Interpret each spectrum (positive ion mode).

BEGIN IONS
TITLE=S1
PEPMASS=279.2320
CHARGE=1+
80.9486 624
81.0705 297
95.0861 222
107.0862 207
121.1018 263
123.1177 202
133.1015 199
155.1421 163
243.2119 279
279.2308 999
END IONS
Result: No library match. Formula: undetermined. Precursor loses 2 H2O to 243.2119. By mass alone: 133.1015 C10H13+, 123.1177 C9H15+, 121.1018 C9H13+, 107.0862 C8H11+, 95.0861 C7H11+, 81.0705 C6H9+. Elutes at 130 s. CE 25.

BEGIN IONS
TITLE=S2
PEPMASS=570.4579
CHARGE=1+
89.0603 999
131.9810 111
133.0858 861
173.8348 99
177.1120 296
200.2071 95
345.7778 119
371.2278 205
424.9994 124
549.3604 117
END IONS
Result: Ion C29H64NO9+, likely [M+NH4]+ of C29H60O9; structure open. This scan alone may not settle the call. Elutes at 125 s. CE 25.
Annotated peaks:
177.1120 = C8H17O4+
133.0858 = C6H13O3+
89.0603 = C4H9O2+
Chance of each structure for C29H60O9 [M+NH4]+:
CCCCCCCCCCCCCOCCOCCOCCOCCOCCOCCOCCOCCO (30%)
CCCCCCCCCCCC(C)OCCOCCOCCOCCOCCOCCOCCOCCO (4%)
CC(C)CCCCCCCCCCOCCOCCOCCOCCOCCOCCOCCOCCO (3%)
other (63%)

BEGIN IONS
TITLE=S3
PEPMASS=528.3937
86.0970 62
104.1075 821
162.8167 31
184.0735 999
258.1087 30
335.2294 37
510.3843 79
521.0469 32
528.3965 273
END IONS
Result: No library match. Formula: undetermined. By mass alone: 104.1075 C5H14NO+, 86.0970 C5H12N+. Commonly read as 104.1075 (choline), though other structures fit. Elutes at 123 s. CE 25.

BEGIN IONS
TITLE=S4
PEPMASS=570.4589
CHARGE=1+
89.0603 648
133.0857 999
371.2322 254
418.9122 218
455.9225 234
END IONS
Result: Ion C29H64NO9+, likely [M+NH4]+ of C29H60O9; structure open. This scan alone may not settle the call. Elutes at 133 s. CE 25.
Annotated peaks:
133.0857 = C6H13O3+
89.0603 = C4H9O2+
Chance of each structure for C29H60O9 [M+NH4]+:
CCCCCCCCCCCCCOCCOCCOCCOCCOCCOCCOCCOCCO (30%)
CCCCCCCCCCCC(C)OCCOCCOCCOCCOCCOCCOCCOCCO (4%)
CC(C)CCCCCCCCCCOCCOCCOCCOCCOCCOCCOCCOCCO (3%)
other (63%)

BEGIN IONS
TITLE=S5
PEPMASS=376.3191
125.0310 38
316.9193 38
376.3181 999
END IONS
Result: Ion formula C22H43NNaO2+; adduct and structure open. This ion alone may not settle the call. Elutes at 137 s. CE 25.

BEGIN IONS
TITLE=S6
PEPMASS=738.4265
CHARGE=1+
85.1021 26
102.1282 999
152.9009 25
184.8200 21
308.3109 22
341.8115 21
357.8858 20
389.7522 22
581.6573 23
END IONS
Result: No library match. Candidate ion formulas, none certain: C35H64NO15+ (score 0.55, explains 53%). By mass alone: 102.1282 C6H16N+. Elutes at 127 s. CE 25.

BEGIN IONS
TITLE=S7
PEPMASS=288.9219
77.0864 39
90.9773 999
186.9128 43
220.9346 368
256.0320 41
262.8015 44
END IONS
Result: Likely inorganic or metal-containing ion. Elutes at 124 s. CE 25.

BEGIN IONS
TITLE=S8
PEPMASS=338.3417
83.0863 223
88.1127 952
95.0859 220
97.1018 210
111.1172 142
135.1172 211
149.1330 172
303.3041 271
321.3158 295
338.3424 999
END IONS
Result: Probably FA 22:1 amide, C22H43NO, as [M+H]+. Elutes at 125 s. CE 25.
Annotated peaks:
338.3424 = precursor
321.3158 = C22H41O+ loss of NH3
149.1330 = C11H17+
135.1172 = C10H15+
111.1172 = C8H15+
97.1018 = C7H13+
95.0859 = C7H11+
88.1127 = C5H14N+
83.0863 = C6H11+

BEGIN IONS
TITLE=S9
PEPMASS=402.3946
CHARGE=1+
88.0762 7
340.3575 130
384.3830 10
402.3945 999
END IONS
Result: Ion formula C24H52NO3+; adduct and structure open. Elutes at 134 s. CE 25.

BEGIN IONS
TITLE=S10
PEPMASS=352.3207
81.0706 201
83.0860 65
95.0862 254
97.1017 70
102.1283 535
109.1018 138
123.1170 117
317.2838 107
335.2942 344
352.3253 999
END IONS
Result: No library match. Formula: undetermined. By mass alone: 123.1170 C9H15+, 109.1018 C8H13+, 102.1283 C6H16N+, 97.1017 C7H13+, 95.0862 C7H11+, 83.0860 C6H11+, 81.0706 C6H9+. Elutes at 135 s. CE 25.

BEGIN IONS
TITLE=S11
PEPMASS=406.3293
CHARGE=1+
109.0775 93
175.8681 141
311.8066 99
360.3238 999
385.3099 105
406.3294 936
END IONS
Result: Best ion formula, uncertain: C23H45NNaO3+. Elutes at 123 s. CE 25.

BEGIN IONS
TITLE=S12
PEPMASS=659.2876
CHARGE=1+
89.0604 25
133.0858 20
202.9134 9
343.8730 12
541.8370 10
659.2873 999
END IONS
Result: Tentatively CC(C)(C)c1ccc(OP2(=O)OCC3(CO2)COP(=O)(Oc2ccc(C(C)(C)C)cc2C(C)(C)C)OC3)c(C(C)(C)C)c1 (C33H50O8P2, [M+Na]+). This ion alone may not settle the call. Elutes at 126 s. CE 25.

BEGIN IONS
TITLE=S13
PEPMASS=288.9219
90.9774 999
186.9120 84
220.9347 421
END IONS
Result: Likely inorganic or metal-containing ion. This scan alone may not settle the call. Elutes at 132 s. CE 25.

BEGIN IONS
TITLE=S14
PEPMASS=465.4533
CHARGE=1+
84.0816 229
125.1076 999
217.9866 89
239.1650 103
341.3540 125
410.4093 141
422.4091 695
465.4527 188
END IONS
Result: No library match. Formula: undetermined. By mass alone: 125.1076 C7H13N2+, 84.0816 C5H10N+. Commonly read as 84.0816 (lysine or pipecolate immonium), though other structures fit. Elutes at 129 s. CE 25.

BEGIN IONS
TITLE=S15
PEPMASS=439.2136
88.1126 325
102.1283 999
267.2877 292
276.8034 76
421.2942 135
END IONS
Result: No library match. Formula: undetermined. By mass alone: 102.1283 C6H16N+, 88.1126 C5H14N+. Elutes at 131 s. CE 25.

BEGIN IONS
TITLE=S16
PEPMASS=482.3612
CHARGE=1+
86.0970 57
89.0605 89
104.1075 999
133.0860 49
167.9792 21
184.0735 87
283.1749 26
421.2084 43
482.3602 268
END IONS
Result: Tentatively the lipid LPC O-16:0 (C24H52NO6P, [M+H]+). Elutes at 132 s. CE 25.
Annotated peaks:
482.3602 = precursor
184.0735 = C5H15NO4P+
104.1075 = C5H14NO+
86.0970 = C5H12N+

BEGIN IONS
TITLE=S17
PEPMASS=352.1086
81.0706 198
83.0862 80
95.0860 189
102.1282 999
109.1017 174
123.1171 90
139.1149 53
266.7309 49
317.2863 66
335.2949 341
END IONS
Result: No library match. Formula: undetermined. By mass alone: 123.1171 C9H15+, 109.1017 C8H13+, 102.1282 C6H16N+, 95.0860 C7H11+, 83.0862 C6H11+, 81.0706 C6H9+. The spectrum may be mixed. Elutes at 133 s. CE 25.

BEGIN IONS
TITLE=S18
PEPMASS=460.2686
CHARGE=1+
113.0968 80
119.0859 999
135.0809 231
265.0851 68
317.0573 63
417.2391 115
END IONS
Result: Best ion formula, uncertain: C26H38NO6+. This scan alone may not settle the call. Elutes at 132 s. CE 25.
Annotated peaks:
135.0809 = C9H11O+
119.0859 = C9H11+
113.0968 = C7H13O+

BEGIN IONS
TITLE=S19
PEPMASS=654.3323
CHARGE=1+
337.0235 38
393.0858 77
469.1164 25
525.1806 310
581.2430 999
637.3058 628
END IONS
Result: Best ion formula, uncertain: C33H54NO8P2+. Elutes at 126 s. CE 25.

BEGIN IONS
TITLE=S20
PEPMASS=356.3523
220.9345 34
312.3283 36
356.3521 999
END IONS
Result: Best ion formula, uncertain: C22H46NO2+. This scan alone may not settle the call. Elutes at 127 s. CE 25.
Annotated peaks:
356.3521 = precursor
312.3283 = C20H42NO+ loss of C2H4O

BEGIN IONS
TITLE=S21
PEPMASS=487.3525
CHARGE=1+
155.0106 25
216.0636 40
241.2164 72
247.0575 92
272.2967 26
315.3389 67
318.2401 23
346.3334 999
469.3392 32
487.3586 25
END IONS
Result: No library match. Candidate ion formulas, none certain: C29H47N2O4+ (score 0.77, explains 50%). If right, neutral C29H46N2O4, [M+H]+. Elutes at 123 s. CE 25.

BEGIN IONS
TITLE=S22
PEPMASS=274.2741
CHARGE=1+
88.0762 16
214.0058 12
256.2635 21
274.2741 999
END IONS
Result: Ion formula C16H36NO2+; adduct and structure open. Elutes at 129 s. CE 25.

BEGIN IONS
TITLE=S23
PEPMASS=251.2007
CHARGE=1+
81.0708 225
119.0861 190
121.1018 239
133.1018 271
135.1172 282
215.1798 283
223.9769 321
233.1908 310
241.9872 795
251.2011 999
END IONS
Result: Ion formula C16H27O2+; adduct and structure open. Elutes at 130 s. CE 25.
Annotated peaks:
251.2011 = precursor
233.1908 = C16H25O+ loss of H2O
215.1798 = C16H23+ loss of 2 H2O
135.1172 = C10H15+
133.1018 = C10H13+
121.1018 = C9H13+
119.0861 = C9H11+
81.0708 = C6H9+

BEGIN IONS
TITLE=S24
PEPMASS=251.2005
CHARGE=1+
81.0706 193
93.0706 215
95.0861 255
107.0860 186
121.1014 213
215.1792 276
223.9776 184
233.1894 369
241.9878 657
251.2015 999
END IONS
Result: Ion formula C16H27O2+; adduct and structure open. Elutes at 138 s. CE 25.
Annotated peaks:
251.2015 = precursor
121.1014 = C9H13+
107.0860 = C8H11+
95.0861 = C7H11+
93.0706 = C7H9+
81.0706 = C6H9+

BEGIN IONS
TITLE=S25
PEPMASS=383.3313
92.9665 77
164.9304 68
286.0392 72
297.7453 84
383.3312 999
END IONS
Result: Best ion formula, uncertain: C27H43O+. This scan alone may not settle the call. Elutes at 134 s. CE 25.

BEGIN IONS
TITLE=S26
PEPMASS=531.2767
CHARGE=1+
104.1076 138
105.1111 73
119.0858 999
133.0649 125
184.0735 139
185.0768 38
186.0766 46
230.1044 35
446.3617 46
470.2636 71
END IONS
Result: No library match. Formula: undetermined. By mass alone: 119.0858 C9H11+, 104.1076 C5H14NO+. Elutes at 130 s. CE 25.

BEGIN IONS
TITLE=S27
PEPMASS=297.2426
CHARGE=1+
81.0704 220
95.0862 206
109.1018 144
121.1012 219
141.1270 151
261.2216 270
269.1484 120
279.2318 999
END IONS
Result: Ion formula C18H33O3+; adduct and structure open. Elutes at 138 s. CE 25.

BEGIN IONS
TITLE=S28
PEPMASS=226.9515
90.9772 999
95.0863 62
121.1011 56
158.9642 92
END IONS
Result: Likely inorganic or metal-containing ion. Elutes at 137 s. CE 25.

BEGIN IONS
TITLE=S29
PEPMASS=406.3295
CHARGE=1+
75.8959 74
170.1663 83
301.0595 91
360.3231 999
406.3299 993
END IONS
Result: Best ion formula, uncertain: C23H45NNaO3+. This scan alone may not settle the call. Elutes at 132 s. CE 25.

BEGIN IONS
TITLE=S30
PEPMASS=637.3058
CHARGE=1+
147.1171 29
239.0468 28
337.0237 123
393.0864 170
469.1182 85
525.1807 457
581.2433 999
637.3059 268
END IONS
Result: Best ion formula, uncertain: C33H51O8P2+. This ion alone may not settle the call. Elutes at 126 s. CE 25.

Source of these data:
Organism: Homo sapiens
Instrument: Thermo Q Exactive Orbitrap
Run details: blank injection
Material: renal cancer cells
Method: positive ion mode
Medium: DMEM with 10% fetal bovine serum
Extract: methanol-chloroform lipid extraction
Genotype: control shRNA (shNC)
Strain: RCC4
Project: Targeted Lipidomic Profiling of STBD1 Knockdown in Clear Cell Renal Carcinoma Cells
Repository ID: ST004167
